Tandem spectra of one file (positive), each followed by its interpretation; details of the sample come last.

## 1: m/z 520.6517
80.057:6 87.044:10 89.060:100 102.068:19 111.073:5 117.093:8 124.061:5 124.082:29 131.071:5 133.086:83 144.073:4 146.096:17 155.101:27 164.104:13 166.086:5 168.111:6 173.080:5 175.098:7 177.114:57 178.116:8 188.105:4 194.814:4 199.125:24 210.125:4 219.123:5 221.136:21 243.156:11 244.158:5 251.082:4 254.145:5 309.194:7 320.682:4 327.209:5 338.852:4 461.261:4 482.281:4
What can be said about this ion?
By mass alone: 146.096 C10H12N+, 131.071 C6H11O3+, 89.060 C4H9O2+, 87.044 C4H7O2+. Often a marker: 89.060 (polyethylene glycol unit); isomers are possible. Formula: undetermined. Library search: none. Retention time: 3.8 min.

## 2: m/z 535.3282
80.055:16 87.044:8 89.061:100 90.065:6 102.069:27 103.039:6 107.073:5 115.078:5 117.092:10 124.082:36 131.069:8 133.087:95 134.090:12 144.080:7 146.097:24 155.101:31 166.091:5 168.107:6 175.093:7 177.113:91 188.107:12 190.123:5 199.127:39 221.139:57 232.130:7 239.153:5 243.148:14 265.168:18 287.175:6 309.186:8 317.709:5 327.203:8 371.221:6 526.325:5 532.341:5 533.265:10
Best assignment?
By mass alone: 146.097 C10H12N+, 144.080 C10H10N+, 103.039 C4H7O3+, 89.061 C4H9O2+, 87.044 C4H7O2+. Often a marker: 89.061 (polyethylene glycol unit); isomers are possible. Formula: undetermined. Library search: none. Retention time: 3.8 min.

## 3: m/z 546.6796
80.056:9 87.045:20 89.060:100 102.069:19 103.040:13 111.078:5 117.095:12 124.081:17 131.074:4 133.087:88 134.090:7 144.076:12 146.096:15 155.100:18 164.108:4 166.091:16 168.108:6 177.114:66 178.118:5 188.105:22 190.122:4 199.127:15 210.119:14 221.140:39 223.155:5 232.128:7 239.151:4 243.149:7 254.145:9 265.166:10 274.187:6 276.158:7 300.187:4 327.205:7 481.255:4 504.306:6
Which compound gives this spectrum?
By mass alone: 146.096 C10H12N+, 89.060 C4H9O2+, 87.045 C4H7O2+. Often a marker: 89.060 (polyethylene glycol unit); isomers are possible. Formula: undetermined. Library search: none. Retention time: 3.8 min.

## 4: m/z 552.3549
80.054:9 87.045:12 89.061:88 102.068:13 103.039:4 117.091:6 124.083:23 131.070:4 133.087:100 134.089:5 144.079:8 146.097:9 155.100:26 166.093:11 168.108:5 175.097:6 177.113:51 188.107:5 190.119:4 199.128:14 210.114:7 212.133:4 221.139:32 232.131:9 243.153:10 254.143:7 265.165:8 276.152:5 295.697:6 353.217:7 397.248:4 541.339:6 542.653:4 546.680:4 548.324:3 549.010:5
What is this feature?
By mass alone: 146.097 C10H12N+, 117.091 C6H13O2+, 87.045 C4H7O2+. Formula: undetermined. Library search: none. Retention time: 3.8 min.

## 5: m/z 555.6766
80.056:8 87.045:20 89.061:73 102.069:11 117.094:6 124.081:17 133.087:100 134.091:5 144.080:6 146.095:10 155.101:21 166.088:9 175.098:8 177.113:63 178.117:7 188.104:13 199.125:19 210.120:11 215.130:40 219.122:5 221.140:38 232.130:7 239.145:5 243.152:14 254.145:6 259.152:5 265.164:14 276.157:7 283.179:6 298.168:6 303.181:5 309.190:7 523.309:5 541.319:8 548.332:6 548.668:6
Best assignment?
By mass alone: 146.095 C10H12N+, 144.080 C10H10N+, 87.045 C4H7O2+. Formula: undetermined. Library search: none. Retention time: 3.9 min.

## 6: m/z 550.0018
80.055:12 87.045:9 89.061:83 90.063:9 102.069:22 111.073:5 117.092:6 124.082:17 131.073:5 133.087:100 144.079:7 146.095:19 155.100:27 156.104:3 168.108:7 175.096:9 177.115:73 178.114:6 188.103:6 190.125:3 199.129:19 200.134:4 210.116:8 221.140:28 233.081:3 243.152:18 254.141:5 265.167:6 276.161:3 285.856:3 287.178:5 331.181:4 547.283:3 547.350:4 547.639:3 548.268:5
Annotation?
By mass alone: 117.092 C6H13O2+, 87.045 C4H7O2+. Formula: undetermined. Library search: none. Retention time: 3.9 min.

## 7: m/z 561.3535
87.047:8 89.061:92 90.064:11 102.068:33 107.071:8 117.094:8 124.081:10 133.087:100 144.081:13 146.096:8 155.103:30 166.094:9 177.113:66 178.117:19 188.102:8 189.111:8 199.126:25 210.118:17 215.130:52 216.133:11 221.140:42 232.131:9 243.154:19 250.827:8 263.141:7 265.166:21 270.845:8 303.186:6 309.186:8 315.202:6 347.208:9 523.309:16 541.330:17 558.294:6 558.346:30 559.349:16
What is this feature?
By mass alone: 146.096 C10H12N+, 144.081 C10H10N+, 107.071 C4H11O3+. Formula: undetermined. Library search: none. Retention time: 3.9 min.

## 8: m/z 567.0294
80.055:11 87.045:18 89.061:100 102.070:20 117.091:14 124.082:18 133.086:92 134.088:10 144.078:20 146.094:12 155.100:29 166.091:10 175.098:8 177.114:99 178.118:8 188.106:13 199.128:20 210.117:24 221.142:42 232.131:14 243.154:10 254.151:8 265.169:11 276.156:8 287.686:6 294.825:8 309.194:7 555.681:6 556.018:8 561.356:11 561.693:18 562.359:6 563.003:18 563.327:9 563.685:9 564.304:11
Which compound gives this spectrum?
By mass alone: 117.091 C6H13O2+. Formula: undetermined. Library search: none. Retention time: 3.9 min.

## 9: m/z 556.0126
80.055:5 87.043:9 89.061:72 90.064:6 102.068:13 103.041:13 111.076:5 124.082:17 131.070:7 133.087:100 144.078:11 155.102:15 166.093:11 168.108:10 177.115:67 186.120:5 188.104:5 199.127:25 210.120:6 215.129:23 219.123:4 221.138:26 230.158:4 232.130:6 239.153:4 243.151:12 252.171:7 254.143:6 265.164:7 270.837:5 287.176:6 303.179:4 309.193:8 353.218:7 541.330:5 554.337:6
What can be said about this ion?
By mass alone: 89.061 C4H9O2+, 87.043 C4H7O2+. Often a marker: 89.061 (polyethylene glycol unit); isomers are possible. Formula: undetermined. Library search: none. Retention time: 3.9 min.

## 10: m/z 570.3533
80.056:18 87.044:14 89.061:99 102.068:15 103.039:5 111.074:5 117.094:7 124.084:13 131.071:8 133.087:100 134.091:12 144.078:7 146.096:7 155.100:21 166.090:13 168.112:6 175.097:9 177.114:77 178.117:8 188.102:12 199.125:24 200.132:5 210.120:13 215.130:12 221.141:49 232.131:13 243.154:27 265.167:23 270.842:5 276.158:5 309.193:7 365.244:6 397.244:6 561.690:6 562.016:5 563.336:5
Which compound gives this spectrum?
By mass alone: 146.096 C10H12N+, 131.071 C6H11O3+, 87.044 C4H7O2+. Formula: undetermined. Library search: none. Retention time: 3.9 min.

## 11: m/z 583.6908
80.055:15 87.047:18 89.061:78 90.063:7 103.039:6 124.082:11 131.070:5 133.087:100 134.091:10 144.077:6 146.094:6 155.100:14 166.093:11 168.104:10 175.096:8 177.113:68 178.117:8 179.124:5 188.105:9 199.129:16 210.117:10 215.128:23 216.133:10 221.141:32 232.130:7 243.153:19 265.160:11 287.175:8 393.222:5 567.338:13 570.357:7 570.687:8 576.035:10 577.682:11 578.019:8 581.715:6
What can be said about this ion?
By mass alone: 103.039 C4H7O3+, 89.061 C4H9O2+. Often a marker: 89.061 (polyethylene glycol unit); isomers are possible. Formula: undetermined. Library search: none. Retention time: 3.9 min.

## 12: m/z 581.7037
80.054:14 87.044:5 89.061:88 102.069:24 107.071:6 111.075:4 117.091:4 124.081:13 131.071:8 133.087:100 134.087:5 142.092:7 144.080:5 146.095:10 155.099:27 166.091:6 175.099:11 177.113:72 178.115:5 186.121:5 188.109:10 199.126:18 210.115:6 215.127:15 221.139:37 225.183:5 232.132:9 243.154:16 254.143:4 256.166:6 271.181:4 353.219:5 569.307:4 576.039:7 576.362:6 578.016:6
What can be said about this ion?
By mass alone: 144.080 C10H10N+, 107.071 C4H11O3+, 89.061 C4H9O2+, 87.044 C4H7O2+. Often a marker: 89.061 (polyethylene glycol unit); isomers are possible. Formula: undetermined. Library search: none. Retention time: 3.9 min.

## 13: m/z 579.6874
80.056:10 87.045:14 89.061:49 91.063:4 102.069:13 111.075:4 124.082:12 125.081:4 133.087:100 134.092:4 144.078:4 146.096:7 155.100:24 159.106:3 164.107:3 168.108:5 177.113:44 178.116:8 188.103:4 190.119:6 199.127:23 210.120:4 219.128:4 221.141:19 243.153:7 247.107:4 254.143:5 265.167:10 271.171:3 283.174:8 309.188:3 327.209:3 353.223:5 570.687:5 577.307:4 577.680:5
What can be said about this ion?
By mass alone: 146.096 C10H12N+, 87.045 C4H7O2+. Formula: undetermined. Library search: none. Retention time: 3.9 min.

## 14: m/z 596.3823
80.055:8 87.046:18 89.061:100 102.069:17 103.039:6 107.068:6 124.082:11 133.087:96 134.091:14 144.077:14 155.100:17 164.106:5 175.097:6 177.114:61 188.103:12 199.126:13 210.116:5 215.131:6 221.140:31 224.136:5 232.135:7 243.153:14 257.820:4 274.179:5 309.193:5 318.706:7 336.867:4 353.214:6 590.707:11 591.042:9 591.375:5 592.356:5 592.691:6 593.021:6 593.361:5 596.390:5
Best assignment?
Ion formula probably C32H54NO9+. Another ion of the same compound would help confirm this. Retention time: 3.9 min.

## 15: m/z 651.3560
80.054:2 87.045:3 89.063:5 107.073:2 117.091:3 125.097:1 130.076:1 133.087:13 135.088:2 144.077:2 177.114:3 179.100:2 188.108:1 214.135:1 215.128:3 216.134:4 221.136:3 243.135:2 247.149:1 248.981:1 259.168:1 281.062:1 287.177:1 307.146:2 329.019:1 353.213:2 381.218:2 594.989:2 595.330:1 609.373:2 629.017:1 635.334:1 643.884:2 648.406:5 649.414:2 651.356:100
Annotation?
Ion formula probably C29H56NaO14+. Another ion of the same compound would help confirm this. Retention time: 3.9 min.

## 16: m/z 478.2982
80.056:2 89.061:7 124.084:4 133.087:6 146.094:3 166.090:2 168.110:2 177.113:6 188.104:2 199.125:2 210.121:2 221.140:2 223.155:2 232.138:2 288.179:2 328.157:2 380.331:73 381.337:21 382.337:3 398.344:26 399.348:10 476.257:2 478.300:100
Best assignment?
Ion formula probably C27H44NO4S+. Likely class: Steroids and steroid derivatives. Retention time: 3.9 min.
Peaks:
  478.300 precursor
  381.337 C27H43N+•
  380.331 C27H42N+ (loss of H2O4S)

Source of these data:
Organism: Homo sapiens
MS platform: maXis
Study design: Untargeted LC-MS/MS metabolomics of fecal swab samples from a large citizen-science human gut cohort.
Material: feces
Extract: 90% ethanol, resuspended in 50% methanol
Study: AmericanGut3K dataset
MassIVE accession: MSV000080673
